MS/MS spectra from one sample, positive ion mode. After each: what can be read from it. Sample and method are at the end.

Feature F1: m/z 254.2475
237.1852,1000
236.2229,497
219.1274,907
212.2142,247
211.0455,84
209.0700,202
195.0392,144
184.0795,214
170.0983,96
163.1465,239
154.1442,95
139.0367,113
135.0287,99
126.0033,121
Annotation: Composition C16H32NO+; not identified further. This scan alone may not settle the call. Much of the strong signal is not assigned to this ion. Retention 45 s.

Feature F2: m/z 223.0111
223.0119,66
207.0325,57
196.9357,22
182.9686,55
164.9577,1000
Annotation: Reads as inorganic or metal-containing ion. Retention 48 s.

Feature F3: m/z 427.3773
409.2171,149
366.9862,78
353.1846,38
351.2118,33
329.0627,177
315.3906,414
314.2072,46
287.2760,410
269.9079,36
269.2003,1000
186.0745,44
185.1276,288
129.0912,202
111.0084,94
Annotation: Ion formula probably C26H51O4+. Much of the strong signal is not assigned to this ion. Retention 107 s.

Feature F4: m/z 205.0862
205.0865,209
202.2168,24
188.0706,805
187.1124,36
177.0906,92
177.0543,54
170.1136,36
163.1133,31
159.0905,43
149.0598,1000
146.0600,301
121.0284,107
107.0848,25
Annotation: Reads as calcium adduct ion (CaC7H16N3Na+). Retention 222 s.

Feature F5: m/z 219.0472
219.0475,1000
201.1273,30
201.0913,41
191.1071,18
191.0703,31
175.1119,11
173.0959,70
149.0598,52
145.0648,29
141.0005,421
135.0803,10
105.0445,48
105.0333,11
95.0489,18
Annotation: Likely Diphenylsulfone, O=S(=O)(c1ccccc1)c1ccccc1 (C12H10O2S, [M+H]+). Class: Benzene and substituted derivatives. Retention 360 s.
Structure candidates for C12H10O2S [M+H]+, most likely first: Diphenylsulfone, O=S(=O)(c1ccccc1)c1ccccc1 (0.89) | something else (0.11)
Peak assignments: m/z 95.0489 C6H7O+ loss of C6H4OS | m/z 141.0005 C6H5O2S+ (*S(=O)(=O)c1ccccc1) | m/z 145.0648 C10H9O+ loss of C2H2OS | m/z 149.0598 C9H9O2+ loss of C3H2S | m/z 219.0475 C12H11O2S+ precursor

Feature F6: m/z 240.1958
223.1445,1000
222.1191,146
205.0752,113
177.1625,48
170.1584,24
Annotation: Composition C14H26NO2+; not identified further. This scan alone may not settle the call. Much of the strong signal is not assigned to this ion. Retention 412 s.

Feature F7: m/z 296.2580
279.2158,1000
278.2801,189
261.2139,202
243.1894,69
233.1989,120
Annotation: Composition C18H34NO2+; not identified further. This scan alone may not settle the call. Much of the strong signal is not assigned to this ion. Retention 453 s.

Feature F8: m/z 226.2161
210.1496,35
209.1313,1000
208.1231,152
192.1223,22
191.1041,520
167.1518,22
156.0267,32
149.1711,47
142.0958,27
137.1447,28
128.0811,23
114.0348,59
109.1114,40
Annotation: Composition C14H28NO+; not identified further. This scan alone may not settle the call. Much of the strong signal is not assigned to this ion. Retention 471 s.

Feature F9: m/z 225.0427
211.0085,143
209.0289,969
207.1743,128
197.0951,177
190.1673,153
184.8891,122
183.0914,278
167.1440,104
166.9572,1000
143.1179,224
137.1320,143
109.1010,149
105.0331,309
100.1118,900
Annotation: No annotation. Retention 494 s.

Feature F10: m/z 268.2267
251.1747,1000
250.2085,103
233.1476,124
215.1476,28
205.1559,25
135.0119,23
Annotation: Ion formula probably C16H30NO2+. Much of the strong signal is not assigned to this ion. Retention 526 s.

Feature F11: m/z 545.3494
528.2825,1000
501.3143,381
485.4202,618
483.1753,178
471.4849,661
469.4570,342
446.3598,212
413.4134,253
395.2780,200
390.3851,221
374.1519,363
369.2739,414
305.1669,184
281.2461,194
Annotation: Ion formula probably C31H50N2O4P+. This ion alone may not settle the call. Much of the strong signal is not assigned to this ion. Retention 552 s.

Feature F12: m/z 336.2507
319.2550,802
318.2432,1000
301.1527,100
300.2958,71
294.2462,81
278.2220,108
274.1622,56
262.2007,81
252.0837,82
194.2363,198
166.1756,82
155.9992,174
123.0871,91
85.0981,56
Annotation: Ion formula probably C18H35NNaO3+. This ion alone may not settle the call. Retention 633 s.

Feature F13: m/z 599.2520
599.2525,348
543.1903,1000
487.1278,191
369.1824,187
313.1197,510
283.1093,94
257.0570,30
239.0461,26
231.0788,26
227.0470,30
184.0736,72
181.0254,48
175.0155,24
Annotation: Mass differences fit C4H8 to 543.1903. Tentative formulas, best first: C29H45O9P2+ (score 0.10, explains 89%). Retention 1031 s.

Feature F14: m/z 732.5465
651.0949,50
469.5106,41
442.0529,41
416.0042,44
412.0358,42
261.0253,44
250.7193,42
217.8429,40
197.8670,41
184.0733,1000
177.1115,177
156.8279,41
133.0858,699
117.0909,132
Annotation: Small ions: 133.0858 C6H13O3+, 117.0909 C6H13O2+. Retention 1043 s.

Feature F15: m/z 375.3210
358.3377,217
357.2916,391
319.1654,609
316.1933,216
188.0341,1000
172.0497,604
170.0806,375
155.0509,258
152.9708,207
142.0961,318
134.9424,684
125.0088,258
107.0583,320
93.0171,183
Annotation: Small ions: 172.0497 C9H6N3O+. Retention 1087 s.

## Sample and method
Source: Homo sapiens
Acquired on: LTQ Orbitrap Velos
Run details: material: Calu-3 2B4 cells; method: lipidomics, positive mode; time: 12 hours; treatment: MERS-CoV expressing RFP infection
Data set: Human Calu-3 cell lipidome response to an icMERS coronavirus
